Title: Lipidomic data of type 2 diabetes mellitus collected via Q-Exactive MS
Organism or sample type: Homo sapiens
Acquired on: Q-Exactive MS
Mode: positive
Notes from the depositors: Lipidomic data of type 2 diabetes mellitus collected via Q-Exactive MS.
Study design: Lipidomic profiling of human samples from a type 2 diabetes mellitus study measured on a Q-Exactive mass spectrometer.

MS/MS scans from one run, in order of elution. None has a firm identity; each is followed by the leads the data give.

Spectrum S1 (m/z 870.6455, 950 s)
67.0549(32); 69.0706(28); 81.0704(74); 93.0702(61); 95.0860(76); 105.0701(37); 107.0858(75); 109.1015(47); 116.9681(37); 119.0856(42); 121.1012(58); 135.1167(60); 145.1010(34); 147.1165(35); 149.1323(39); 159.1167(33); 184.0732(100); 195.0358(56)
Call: Small ions: 135.1167 C10H15+, 121.1012 C9H13+, 119.0856 C9H11+, 109.1015 C8H13+, 107.0858 C8H11+, 105.0701 C8H9+, 95.0860 C7H11+, 93.0702 C7H9+, 81.0704 C6H9+, 69.0706 C5H9+, 67.0549 C5H7+. No confident formula. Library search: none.

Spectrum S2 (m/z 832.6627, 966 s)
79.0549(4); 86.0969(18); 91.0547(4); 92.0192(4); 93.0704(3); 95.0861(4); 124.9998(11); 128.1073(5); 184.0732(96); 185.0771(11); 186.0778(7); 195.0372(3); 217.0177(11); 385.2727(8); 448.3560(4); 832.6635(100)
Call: Small ions: 128.1073 C7H14NO+, 86.0969 C5H12N+. No confident formula. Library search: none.

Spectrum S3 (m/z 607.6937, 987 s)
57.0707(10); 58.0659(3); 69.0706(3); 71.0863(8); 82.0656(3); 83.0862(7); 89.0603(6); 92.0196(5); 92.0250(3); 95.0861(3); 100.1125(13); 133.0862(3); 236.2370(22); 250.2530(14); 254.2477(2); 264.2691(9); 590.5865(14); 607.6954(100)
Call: Small ions: 133.0862 C6H13O3+, 100.1125 C6H14N+, 95.0861 C7H11+, 92.0250 C4H2N3+, 89.0603 C4H9O2+, 83.0862 C6H11+, 82.0656 C5H8N+, 69.0706 C5H9+. No confident formula. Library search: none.

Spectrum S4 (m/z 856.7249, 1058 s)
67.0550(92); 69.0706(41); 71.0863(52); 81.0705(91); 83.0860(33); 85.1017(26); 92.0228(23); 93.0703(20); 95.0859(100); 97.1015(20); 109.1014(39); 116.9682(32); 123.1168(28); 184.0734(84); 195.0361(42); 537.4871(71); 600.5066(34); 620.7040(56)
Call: Small ions: 123.1168 C9H15+, 109.1014 C8H13+, 97.1015 C7H13+, 95.0859 C7H11+, 93.0703 C7H9+, 85.1017 C6H13+, 83.0860 C6H11+, 81.0705 C6H9+, 71.0863 C5H11+, 69.0706 C5H9+, 67.0550 C5H7+. No confident formula. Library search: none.

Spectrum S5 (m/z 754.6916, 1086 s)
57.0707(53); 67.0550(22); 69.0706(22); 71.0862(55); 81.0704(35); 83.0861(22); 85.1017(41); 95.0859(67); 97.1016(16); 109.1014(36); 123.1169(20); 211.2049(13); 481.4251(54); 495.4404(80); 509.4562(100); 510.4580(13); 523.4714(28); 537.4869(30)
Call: Ion formula C46H92NO6+; adduct and structure open. Likely class: Glycerolipids.
Annotated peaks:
- 57.0707: C4H9+
- 67.0550: C5H7+
- 69.0706: C5H9+
- 71.0862: C5H11+
- 81.0704: C6H9+
- 83.0861: C6H11+
- 85.1017: C6H13+
- 95.0859: C7H11+
- 97.1016: C7H13+
- 109.1014: C8H13+
- 123.1169: C9H15+
- 481.4251: C30H57O4+

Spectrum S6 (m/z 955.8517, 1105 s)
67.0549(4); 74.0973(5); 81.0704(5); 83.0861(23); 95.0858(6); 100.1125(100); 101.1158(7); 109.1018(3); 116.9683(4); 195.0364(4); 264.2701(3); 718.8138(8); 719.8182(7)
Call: Ion formula C61H112NO6+; adduct and structure open. The selected precursor is its M+1 isotope peak.

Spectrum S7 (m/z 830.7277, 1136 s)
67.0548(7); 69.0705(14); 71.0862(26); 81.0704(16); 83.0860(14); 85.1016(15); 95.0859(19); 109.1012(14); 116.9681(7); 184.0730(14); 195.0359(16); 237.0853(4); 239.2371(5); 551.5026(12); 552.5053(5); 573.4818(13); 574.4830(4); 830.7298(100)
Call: Small ions: 109.1012 C8H13+, 95.0859 C7H11+, 85.1016 C6H13+, 83.0860 C6H11+, 81.0704 C6H9+, 71.0862 C5H11+, 69.0705 C5H9+, 67.0548 C5H7+. No confident formula. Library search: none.

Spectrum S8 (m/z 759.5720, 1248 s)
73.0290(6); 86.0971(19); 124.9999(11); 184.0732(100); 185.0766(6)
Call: Likely the lipid PC 34:2 (C42H80NO8P, [M+H]+). The selected precursor is its M+1 isotope peak.

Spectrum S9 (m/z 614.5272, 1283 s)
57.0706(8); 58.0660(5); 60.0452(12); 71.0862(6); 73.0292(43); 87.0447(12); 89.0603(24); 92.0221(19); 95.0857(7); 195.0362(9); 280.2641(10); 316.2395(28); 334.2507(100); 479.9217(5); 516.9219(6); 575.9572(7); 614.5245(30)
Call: Small ions: 95.0857 C7H11+, 89.0603 C4H9O2+, 87.0447 C4H7O2+, 73.0292 C3H5O2+, 71.0862 C5H11+. Tentative formulas, best first: C36H73NO4P+, score 0.33. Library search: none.

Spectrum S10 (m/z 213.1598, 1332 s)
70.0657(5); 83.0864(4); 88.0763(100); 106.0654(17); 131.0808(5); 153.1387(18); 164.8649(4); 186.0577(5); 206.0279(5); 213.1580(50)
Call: Precursor loses C2H4O2 to 153.1387. Tentative formulas, best first: C11H21N2O2+, score 0.81. Assuming C11H21N2O2+: assigned ions: 153.1387 C9H17N2+, 106.0654 C7H8N+, 88.0763 C4H10NO+, 70.0657 C4H8N+. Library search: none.

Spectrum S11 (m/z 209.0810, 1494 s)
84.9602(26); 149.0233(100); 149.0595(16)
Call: Tentative composition C11H13O4+. This spectrum alone may not be enough to confirm it.
Annotated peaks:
- 149.0233: C8H5O3+ (loss of C3H8O)
- 149.0595: C9H9O2+ (loss of C2H4O2)
Candidates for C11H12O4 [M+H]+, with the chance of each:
- 2-propoxycarbonylbenzoic acid, CCCOC(=O)c1ccccc1C(=O)O (15%)
- none of these (85%)
